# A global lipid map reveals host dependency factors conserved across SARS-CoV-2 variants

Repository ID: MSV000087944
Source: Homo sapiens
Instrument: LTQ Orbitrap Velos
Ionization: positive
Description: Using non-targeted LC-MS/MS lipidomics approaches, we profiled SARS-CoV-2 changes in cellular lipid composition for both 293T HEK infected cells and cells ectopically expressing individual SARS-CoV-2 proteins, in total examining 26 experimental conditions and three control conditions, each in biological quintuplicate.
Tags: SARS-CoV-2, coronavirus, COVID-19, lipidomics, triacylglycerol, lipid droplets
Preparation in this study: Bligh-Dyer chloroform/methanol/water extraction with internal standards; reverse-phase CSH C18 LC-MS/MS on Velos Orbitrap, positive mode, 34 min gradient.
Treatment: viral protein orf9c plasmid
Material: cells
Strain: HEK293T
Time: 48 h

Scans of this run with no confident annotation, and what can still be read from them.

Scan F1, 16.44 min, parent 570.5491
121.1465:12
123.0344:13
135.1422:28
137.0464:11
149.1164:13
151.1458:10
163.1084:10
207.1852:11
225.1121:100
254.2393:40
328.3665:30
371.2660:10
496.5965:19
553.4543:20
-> Ion formula probably C35H72NO4+. A better scan would help confirm this. Much of the strong signal is not assigned to this ion.

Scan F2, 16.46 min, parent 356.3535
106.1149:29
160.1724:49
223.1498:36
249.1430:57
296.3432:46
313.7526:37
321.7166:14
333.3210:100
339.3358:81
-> Composition C22H46NO2+; not identified further. Much of the strong signal is not assigned to this ion.

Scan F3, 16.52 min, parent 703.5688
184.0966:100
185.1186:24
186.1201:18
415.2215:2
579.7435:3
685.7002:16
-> Ion formula probably C47H75O4+. A better scan would help confirm this. Much of the strong signal is not assigned to this ion.

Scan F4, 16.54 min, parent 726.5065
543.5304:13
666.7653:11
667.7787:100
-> Ion formula probably C38H74NNaO8P+. A better scan would help confirm this. Much of the strong signal is not assigned to this ion.

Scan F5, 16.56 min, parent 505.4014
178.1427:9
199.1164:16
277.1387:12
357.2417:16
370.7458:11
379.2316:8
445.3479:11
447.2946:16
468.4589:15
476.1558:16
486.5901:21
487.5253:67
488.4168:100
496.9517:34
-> Ion formula probably C30H53N2O4+. A better scan would help confirm this.

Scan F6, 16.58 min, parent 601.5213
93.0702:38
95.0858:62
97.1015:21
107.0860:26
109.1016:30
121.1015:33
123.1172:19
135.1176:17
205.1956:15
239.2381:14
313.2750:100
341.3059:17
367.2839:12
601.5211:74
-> Assigned ions: 313.2750 C19H37O3+, 95.0858 C7H11+, 93.0702 C7H9+. Ion formula probably C39H69O4+.

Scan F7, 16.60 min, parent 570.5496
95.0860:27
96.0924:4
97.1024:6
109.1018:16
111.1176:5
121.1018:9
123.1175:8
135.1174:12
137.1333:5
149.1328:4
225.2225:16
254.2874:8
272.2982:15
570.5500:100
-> Ion formula probably C35H72NO4+. A better scan would help confirm this.

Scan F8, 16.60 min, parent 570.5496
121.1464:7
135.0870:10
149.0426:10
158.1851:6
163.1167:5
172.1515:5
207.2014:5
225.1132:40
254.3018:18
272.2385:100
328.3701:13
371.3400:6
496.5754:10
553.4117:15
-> Ion formula probably C35H72NO4+. A better scan would help confirm this.

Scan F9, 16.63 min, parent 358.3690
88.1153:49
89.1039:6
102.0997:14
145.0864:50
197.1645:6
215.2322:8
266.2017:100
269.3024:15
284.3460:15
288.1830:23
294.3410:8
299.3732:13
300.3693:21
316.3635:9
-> Ion formula probably C22H48NO2+.

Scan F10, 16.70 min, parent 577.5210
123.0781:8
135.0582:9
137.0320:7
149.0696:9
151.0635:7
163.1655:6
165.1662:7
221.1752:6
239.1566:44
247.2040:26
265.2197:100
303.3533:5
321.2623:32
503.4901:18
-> Composition C37H69O4+; not identified further. A better scan would help confirm this. Much of the strong signal is not assigned to this ion.

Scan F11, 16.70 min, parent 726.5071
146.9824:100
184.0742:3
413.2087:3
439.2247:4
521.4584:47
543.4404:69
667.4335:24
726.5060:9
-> Losses from the precursor: C3H9N to 667.4335. Ion C38H74NNaO8P+, likely [M+Na]+ of C38H74NO8P; structure open. Class: Glycerophospholipids.

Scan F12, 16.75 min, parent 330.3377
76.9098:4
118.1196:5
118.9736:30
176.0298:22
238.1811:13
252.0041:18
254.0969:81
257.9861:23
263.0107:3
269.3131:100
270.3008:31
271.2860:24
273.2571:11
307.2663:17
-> Ion formula probably C20H44NO2+. Much of the strong signal is not assigned to this ion.

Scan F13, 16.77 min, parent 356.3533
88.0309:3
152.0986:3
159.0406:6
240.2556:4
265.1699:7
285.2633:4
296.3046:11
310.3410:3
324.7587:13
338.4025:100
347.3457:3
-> Ion formula probably C22H46NO2+. Much of the strong signal is not assigned to this ion.

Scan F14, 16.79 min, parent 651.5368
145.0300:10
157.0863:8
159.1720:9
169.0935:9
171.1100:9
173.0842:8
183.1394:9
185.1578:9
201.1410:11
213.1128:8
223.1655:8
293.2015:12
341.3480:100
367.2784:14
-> Ion formula probably C43H71O4+. A better scan would help confirm this. Much of the strong signal is not assigned to this ion.

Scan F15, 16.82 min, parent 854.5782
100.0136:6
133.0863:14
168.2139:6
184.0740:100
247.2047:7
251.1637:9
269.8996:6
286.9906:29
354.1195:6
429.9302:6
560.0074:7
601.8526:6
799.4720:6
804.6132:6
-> Ion formula probably C43H85NO13P+.

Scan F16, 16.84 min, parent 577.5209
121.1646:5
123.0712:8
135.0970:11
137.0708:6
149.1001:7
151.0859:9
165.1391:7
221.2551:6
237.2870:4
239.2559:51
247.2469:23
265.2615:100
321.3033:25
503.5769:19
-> Composition C37H69O4+; not identified further. A better scan would help confirm this. Much of the strong signal is not assigned to this ion.

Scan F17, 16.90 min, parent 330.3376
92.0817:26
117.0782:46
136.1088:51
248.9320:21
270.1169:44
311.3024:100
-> Ion formula probably C20H44NO2+. Much of the strong signal is not assigned to this ion.

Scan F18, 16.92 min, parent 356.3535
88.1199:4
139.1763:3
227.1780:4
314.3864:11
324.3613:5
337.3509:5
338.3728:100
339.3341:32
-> Composition C22H46NO2+; not identified further. Much of the strong signal is not assigned to this ion.

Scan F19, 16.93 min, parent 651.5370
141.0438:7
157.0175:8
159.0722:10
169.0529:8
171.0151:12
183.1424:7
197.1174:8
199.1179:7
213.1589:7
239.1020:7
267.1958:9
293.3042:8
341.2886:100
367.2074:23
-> Peaks explained: 267.1958 C16H27O3+, 197.1174 C11H17O3+. Ion formula probably C43H71O4+. Much of the strong signal is not assigned to this ion.

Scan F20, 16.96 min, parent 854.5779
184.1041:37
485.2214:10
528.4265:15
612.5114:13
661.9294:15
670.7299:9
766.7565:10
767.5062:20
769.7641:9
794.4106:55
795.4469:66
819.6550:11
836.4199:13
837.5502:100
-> Losses from the precursor: NH3 to 837.5502. Ion formula probably C43H85NO13P+. A better scan would help confirm this.

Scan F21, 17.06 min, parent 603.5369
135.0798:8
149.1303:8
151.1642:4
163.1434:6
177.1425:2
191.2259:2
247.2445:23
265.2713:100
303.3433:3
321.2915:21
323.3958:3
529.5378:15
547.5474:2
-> Losses from the precursor: C2H2O3 to 529.5378. Ion formula probably C39H71O4+. Much of the strong signal is not assigned to this ion.

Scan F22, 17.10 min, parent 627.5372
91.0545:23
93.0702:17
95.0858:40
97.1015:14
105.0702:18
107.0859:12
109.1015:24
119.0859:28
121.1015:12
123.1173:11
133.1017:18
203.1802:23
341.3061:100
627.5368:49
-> Ion formula probably C41H71O4+.

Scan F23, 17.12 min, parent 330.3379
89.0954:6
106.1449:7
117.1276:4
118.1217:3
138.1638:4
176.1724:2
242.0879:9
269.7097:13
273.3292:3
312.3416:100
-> Composition C20H44NO2+; not identified further. Much of the strong signal is not assigned to this ion.

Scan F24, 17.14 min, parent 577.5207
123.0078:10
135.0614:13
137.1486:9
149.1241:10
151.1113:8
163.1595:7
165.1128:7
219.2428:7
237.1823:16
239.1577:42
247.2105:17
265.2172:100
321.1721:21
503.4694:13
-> Ion formula probably C37H69O4+. Much of the strong signal is not assigned to this ion.

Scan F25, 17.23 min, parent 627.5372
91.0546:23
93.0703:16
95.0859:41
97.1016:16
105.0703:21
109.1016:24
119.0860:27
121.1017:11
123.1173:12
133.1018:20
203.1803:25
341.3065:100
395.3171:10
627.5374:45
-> Main product ions: 341.3065 C21H41O3+, 119.0860 C9H11+, 95.0859 C7H11+. Ion formula probably C41H71O4+.

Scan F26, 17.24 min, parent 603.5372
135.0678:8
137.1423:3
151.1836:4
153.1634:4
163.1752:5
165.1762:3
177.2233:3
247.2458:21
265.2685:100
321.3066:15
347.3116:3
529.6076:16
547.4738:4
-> Ion formula probably C39H71O4+. Much of the strong signal is not assigned to this ion.

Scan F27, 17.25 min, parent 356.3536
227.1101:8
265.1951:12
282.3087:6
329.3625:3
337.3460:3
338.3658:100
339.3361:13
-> Composition C22H46NO2+; not identified further. Much of the strong signal is not assigned to this ion.

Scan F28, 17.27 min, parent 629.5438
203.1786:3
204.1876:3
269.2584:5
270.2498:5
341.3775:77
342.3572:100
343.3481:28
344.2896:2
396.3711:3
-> Ion formula probably C41H71O4+. What was isolated is the M+2 isotope of that ion.

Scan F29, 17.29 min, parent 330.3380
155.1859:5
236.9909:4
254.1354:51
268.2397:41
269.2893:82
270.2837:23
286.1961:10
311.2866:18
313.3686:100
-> Ion formula probably C20H44NO2+. Much of the strong signal is not assigned to this ion.
